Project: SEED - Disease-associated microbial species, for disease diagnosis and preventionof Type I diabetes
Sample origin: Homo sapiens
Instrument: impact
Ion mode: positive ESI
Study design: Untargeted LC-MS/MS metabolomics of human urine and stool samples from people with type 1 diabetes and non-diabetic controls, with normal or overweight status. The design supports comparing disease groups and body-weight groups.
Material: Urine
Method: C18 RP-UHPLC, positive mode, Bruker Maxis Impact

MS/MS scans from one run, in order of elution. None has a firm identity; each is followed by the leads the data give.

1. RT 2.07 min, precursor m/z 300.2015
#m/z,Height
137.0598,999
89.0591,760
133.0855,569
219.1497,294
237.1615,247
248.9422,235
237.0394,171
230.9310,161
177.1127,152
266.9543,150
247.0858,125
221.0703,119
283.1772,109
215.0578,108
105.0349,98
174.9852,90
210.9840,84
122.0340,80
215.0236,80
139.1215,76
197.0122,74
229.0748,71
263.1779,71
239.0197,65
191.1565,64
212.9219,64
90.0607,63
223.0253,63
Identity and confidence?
[M+NH4]+ of C12H26O7, probably Hexaethylene glycol, OCCOCCOCCOCCOCCOCCO. A better scan would help confirm this.
Candidates for C12H26O7 [M+NH4]+, with the chance of each: Hexaethylene glycol, OCCOCCOCCOCCOCCOCCO: 0.78; something else: 0.22
Peak formulas, by exact mass: 283.1772 = C12H27O7+ (loss of NH3); 137.0598 = C8H9O2+; 133.0855 = C6H13O3+ (*CCOCCOCCO); 105.0349 = C7H5O+; 89.0591 = C4H9O2+ (*CCOCCO)

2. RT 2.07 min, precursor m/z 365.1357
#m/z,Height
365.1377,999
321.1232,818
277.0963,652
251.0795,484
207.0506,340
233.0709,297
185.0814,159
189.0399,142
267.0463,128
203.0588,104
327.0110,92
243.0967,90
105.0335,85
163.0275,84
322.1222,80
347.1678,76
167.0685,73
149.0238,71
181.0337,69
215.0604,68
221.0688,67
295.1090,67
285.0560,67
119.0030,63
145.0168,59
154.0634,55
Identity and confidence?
Likely metal adduct ion.

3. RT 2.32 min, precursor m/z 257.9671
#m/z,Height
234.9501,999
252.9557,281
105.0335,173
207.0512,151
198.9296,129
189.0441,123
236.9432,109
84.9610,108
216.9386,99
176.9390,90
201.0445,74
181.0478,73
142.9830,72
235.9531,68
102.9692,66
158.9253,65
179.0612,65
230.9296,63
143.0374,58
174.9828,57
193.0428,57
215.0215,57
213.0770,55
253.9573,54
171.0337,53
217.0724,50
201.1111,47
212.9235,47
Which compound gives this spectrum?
Likely inorganic or metal-containing ion. A better scan would help confirm this.

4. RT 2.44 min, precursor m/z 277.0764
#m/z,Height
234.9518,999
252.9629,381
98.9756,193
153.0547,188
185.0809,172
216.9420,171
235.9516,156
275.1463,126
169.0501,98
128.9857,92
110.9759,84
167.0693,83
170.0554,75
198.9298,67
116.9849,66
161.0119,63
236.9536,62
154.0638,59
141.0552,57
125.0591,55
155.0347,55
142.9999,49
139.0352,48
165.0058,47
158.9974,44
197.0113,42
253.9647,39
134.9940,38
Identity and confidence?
The ion is C12H13N4O2S+. A better scan would help confirm this. Some main peaks are unassigned, so the spectrum may be mixed.

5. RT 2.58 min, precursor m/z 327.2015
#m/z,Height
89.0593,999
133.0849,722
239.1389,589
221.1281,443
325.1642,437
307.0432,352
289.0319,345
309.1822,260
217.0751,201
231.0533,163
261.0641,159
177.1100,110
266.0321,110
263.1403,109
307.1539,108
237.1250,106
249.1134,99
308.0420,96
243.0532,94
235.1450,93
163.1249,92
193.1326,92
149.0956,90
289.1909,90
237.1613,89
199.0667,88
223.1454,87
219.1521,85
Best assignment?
[M+H]+ of C14H30O8; best candidate, uncertain: heptaethylene glycol, OCCOCCOCCOCCOCCOCCOCCO. Some main peaks are unassigned, so the spectrum may be mixed.

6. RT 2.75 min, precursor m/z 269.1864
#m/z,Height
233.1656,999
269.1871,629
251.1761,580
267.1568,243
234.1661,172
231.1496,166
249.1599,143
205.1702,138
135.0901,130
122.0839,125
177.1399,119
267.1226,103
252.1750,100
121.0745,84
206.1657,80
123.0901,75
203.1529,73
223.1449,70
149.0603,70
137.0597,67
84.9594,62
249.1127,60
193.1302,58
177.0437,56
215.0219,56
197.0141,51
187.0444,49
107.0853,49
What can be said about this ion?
Ion formula probably C14H25N2O3+.
Peak formulas, by exact mass: 269.1871 = precursor; 251.1761 = C14H23N2O2+ (loss of H2O); 233.1656 = C14H21N2O+ (loss of 2 H2O); 223.1449 = C12H19N2O2+ (loss of C2H6O); 205.1702 = C13H21N2+ (loss of CH2O2 + H2O); 203.1529 = C13H19N2+ (loss of CH6O3); 177.1399 = C11H17N2+ (loss of C3H8O3); 137.0597 = C8H9O2+; 135.0901 = C8H11N2+; 123.0901 = C7H11N2+; 121.0745 = C7H9N2+; 107.0853 = C8H11+

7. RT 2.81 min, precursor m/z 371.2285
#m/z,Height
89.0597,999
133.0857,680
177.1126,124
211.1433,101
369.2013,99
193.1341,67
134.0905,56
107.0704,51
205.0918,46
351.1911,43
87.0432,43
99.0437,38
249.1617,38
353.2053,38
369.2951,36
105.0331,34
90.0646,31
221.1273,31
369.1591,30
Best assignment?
[M+H]+ of C16H34O9, probably Octaethylene glycol, OCCOCCOCCOCCOCCOCCOCCOCCO.
Candidates for C16H34O9 [M+H]+, with the chance of each: Octaethylene glycol, OCCOCCOCCOCCOCCOCCOCCOCCO: 0.87; something else: 0.13
Peak formulas, by exact mass: 177.1126 = C8H17O4+ (*CCOCCOCCOCCO); 133.0857 = C6H13O3+ (*CCOCCOCCO); 107.0704 = C4H11O3+ (*OCCOCCO); 89.0597 = C4H9O2+ (*CCOCCO); 87.0432 = C4H7O2+

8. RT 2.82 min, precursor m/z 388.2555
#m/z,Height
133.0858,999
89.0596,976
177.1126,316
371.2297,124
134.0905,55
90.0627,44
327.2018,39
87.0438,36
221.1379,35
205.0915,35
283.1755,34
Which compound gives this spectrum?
[M+NH4]+ of C16H34O9, probably Octaethylene glycol, OCCOCCOCCOCCOCCOCCOCCOCCO.
Candidates for C16H34O9 [M+NH4]+, with the chance of each: Octaethylene glycol, OCCOCCOCCOCCOCCOCCOCCOCCO: 0.89; something else: 0.11
Peak formulas, by exact mass: 371.2297 = C16H35O9+ (loss of NH3); 177.1126 = C8H17O4+ (*CCOCCOCCOCCO); 133.0858 = C6H13O3+ (*CCOCCOCCO); 89.0596 = C4H9O2+ (*CCOCCO)

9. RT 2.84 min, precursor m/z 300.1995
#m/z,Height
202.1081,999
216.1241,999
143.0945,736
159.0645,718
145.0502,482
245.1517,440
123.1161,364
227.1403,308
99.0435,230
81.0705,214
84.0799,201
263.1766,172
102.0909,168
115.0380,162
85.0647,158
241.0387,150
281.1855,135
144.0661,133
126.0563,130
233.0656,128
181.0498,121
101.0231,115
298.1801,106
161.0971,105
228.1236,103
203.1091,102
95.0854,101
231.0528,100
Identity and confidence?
Ion formula probably C12H30NO7+. The call may need more than this one scan.
Peak formulas, by exact mass: 216.1241 = C10H18NO4+ (loss of C2H12O3); 202.1081 = C9H16NO4+ (loss of C3H14O3); 161.0971 = C11H13O+; 159.0645 = C7H11O4+; 145.0502 = C6H9O4+; 123.1161 = C9H15+; 115.0380 = C5H7O3+; 101.0231 = C4H5O3+; 99.0435 = C5H7O2+; 95.0854 = C7H11+; 85.0647 = C5H9O+; 81.0705 = C6H9+

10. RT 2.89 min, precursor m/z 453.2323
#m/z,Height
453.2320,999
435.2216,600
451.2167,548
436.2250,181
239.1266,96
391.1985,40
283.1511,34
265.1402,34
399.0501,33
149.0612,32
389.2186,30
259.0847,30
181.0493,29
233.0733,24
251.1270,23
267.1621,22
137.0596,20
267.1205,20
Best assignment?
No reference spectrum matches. Formula candidates: C25H30FN4O3+, score 0.14; C25H33N4O2S+, score 0.09. Precursor loses H2O to 435.2216.

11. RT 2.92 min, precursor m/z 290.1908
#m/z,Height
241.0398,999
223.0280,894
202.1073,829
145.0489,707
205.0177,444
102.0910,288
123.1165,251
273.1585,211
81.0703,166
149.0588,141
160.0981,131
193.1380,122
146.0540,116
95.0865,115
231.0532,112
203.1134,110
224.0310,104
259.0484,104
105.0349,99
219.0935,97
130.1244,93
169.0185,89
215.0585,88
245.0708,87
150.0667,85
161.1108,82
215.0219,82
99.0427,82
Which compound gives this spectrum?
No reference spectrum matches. No confident formula. By mass alone: 130.1244 C7H16NO+, 95.0865 C7H11+.

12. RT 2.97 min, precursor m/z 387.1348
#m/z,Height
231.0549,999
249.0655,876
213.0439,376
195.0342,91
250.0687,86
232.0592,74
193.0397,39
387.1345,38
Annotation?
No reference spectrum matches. Formula candidates: C20H20FN2O5+, score 0.09.

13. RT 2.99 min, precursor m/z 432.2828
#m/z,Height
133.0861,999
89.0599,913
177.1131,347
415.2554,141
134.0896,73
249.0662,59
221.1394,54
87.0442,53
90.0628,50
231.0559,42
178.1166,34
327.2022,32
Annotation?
[M+NH4]+ of C18H38O10, probably Nonaethylene glycol, OCCOCCOCCOCCOCCOCCOCCOCCOCCO.
Candidates for C18H38O10 [M+NH4]+, with the chance of each: Nonaethylene glycol, OCCOCCOCCOCCOCCOCCOCCOCCOCCO: 0.87; something else: 0.13
Peak formulas, by exact mass: 415.2554 = C18H39O10+ (loss of NH3); 221.1394 = C10H21O5+ (*CCOCCOCCOCCOCCO); 177.1131 = C8H17O4+ (*CCOCCOCCOCCO); 133.0861 = C6H13O3+ (*CCOCCOCCO); 89.0599 = C4H9O2+ (*CCOCCO); 87.0442 = C4H7O2+

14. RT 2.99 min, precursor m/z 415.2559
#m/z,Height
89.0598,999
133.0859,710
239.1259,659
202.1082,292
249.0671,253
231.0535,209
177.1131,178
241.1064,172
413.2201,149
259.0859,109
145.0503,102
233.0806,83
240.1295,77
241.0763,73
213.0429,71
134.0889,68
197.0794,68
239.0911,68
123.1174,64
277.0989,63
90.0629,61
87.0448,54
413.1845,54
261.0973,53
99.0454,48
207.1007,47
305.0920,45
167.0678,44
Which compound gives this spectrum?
[M+H]+ of C18H38O10, probably Nonaethylene glycol, OCCOCCOCCOCCOCCOCCOCCOCCOCCO.
Candidates for C18H38O10 [M+H]+, with the chance of each: Nonaethylene glycol, OCCOCCOCCOCCOCCOCCOCCOCCOCCO: 0.76; something else: 0.24
Peak formulas, by exact mass: 207.1007 = C12H15O3+; 197.0794 = C10H13O4+; 177.1131 = C8H17O4+ (*CCOCCOCCOCCO); 145.0503 = C6H9O4+; 133.0859 = C6H13O3+ (*CCOCCOCCO); 123.1174 = C9H15+; 99.0454 = C5H7O2+; 89.0598 = C4H9O2+ (*CCOCCO); 87.0448 = C4H7O2+

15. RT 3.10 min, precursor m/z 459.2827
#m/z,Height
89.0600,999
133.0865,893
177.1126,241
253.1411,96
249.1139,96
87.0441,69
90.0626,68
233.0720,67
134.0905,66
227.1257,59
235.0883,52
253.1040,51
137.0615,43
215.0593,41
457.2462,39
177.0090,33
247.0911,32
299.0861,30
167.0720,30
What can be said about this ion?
[M+H]+ of C20H42O11, probably decaethylene glycol, OCCOCCOCCOCCOCCOCCOCCOCCOCCOCCO.
Candidates for C20H42O11 [M+H]+, with the chance of each: decaethylene glycol, OCCOCCOCCOCCOCCOCCOCCOCCOCCOCCO: 0.83; something else: 0.17
Peak formulas, by exact mass: 249.1139 = C14H17O4+; 227.1257 = C12H19O4+; 177.1126 = C8H17O4+ (*CCOCCOCCOCCO); 137.0615 = C8H9O2+; 133.0865 = C6H13O3+ (*CCOCCOCCO); 89.0600 = C4H9O2+ (*CCOCCO); 87.0441 = C4H7O2+

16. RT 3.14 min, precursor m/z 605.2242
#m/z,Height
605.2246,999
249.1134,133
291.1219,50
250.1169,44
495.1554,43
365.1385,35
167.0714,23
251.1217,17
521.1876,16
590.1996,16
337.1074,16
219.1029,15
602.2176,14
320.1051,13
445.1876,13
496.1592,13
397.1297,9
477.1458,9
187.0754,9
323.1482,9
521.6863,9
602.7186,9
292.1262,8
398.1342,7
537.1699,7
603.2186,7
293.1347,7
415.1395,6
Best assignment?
[M+Na]+ of C28H38O13; probably Lyoniresinol 9'-glucoside, COc1cc(C2c3c(cc(OC)c(O)c3OC)CC(CO)C2COC2OC(CO)C(O)C(O)C2O)cc(OC)c1O or a near isomer.
Candidates for C28H38O13 [M+Na]+, with the chance of each: Lyoniresinol 9'-glucoside, COc1cc(C2c3c(cc(OC)c(O)c3OC)CC(CO)C2COC2OC(CO)C(O)C(O)C2O)cc(OC)c1O: 0.45; Lyoniresinol 9-glucoside, COc1cc(C2c3c(cc(OC)c(O)c3OC)CC(COC3OC(CO)C(O)C(O)C3O)C2CO)cc(OC)c1O: 0.12; COc1cc(C2c3c(cc(OC)c(OC)c3O)CC(CO)C2COC2OC(CO)C(O)C(O)C2O)cc(OC)c1O: 0.10; COc1cc(C2c3cc(OC)c(OC4OC(CO)C(O)C(O)C4O)c(OC)c3CC(CO)C2CO)cc(OC)c1O: 0.07; COc1cc(C2c3cc(OC)c(O)c(OC)c3CC(CO)C2COC2OC(CO)C(O)C(O)C2O)cc(OC)c1O: 0.07; something else: 0.19
Peak formulas, by exact mass: 495.1554 = C23H27O12+; 249.1134 = C14H17O4+; 219.1029 = C13H15O3+; 167.0714 = C9H11O3+

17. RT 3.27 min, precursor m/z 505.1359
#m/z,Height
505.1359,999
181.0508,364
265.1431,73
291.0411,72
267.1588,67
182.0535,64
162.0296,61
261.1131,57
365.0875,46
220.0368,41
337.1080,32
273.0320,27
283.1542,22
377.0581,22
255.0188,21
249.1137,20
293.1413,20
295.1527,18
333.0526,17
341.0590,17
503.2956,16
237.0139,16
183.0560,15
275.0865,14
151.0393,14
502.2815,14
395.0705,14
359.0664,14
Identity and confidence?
Ion formula probably C22H26NaO12+.
Candidates for C22H26O12 [M+Na]+, with the chance of each: 4-Hydroxy-2-methoxyphenol 1-O-(6-O-syringoyl)glucoside, COc1cc(O)ccc1OC1OC(COC(=O)c2cc(OC)c(O)c(OC)c2)C(O)C(O)C1O: 0.11; COc1cc(OC2OC(COC(=O)c3cc(OC)c(O)c(OC)c3)C(O)C(O)C2O)ccc1O: 0.10; something else: 0.79
Peak formulas, by exact mass: 505.1359 = precursor; 293.1413 = C16H21O5+; 249.1137 = C14H17O4+; 181.0508 = C9H9O4+

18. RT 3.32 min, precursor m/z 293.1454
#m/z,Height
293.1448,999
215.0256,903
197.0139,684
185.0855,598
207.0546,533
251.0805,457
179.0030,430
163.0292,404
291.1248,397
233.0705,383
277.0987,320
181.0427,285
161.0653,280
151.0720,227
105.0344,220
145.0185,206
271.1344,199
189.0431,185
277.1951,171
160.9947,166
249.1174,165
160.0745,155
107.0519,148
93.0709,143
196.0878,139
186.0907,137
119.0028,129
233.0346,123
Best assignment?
Ion formula probably C13H22N2NaO4+. A better scan would help confirm this. Some main peaks are unassigned, so the spectrum may be mixed.

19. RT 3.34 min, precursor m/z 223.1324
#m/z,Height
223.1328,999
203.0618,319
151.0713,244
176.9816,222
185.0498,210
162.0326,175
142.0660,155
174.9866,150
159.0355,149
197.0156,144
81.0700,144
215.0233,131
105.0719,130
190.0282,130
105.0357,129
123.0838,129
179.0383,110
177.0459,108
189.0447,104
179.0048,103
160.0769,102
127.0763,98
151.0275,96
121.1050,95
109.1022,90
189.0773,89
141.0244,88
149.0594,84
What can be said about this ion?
Ion formula probably C13H19O3+. A better scan would help confirm this. Some main peaks are unassigned, so the spectrum may be mixed.
